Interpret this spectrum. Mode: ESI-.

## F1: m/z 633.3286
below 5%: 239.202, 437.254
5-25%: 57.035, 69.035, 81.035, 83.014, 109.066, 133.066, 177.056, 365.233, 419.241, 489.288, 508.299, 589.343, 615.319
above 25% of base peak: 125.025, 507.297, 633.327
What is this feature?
Peaks explained: 507.297 C28H43O8-, 365.233 C21H33O5-, 177.056 C10H9O3-, 125.025 C6H5O3-, 81.035 C5H5O-, 57.035 C3H5O-. Best ion formula, uncertain: C34H49O11-. (p = 0.84). Energy setting: 27.5.

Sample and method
Species named by the depositors: Persicaria chinensis
Instrument: Q Exactive
Title: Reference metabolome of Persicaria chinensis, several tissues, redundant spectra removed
